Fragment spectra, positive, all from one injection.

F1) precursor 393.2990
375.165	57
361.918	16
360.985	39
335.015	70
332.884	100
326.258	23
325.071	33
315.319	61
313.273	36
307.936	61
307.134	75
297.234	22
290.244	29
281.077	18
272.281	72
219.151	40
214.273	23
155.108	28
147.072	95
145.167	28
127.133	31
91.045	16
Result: The ion is C22H42NaO4+. This ion alone may not settle the call. Retention time: 10.9 min.

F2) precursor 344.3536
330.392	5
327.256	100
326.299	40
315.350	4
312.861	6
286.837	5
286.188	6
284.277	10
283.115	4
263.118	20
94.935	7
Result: Tentative composition C21H46NO2+. Much of the strong signal is not assigned to this ion. Retention time: 10.9 min.

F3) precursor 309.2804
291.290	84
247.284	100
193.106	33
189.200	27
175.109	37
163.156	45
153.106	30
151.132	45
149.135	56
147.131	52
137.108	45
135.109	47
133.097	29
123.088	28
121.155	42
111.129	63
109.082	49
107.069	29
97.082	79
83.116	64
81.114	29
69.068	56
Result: Tentative composition C20H37O2+. Much of the strong signal is not assigned to this ion. Retention time: 10.9 min.

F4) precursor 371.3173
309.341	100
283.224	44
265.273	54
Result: The ion is C22H43O4+. A better scan would help confirm this. Much of the strong signal is not assigned to this ion. Retention time: 10.9 min.

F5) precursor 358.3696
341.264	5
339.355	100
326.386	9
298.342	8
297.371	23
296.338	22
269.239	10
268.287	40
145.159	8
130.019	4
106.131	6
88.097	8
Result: Tentative composition C22H48NO2+. Retention time: 10.9 min.

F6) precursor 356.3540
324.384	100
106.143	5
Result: The ion is C22H46NO2+. Much of the strong signal is not assigned to this ion. Retention time: 10.9 min.

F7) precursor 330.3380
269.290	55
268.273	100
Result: The ion is C20H44NO2+. Much of the strong signal is not assigned to this ion. Retention time: 11.0 min.

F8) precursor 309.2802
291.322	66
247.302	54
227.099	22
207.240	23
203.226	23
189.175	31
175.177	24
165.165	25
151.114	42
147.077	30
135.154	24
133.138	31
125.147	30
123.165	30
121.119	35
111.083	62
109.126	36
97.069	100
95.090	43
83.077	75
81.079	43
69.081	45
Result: Tentative composition C20H37O2+. Much of the strong signal is not assigned to this ion. Retention time: 11.1 min.

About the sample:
Sample origin: Homo sapiens
Acquired on: LTQ Orbitrap Velos
Study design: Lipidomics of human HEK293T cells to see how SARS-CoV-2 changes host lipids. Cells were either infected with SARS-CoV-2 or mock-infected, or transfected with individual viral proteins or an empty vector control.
Sample metadata: strain: HEK293T; material: cells; time: 48 h
Dataset: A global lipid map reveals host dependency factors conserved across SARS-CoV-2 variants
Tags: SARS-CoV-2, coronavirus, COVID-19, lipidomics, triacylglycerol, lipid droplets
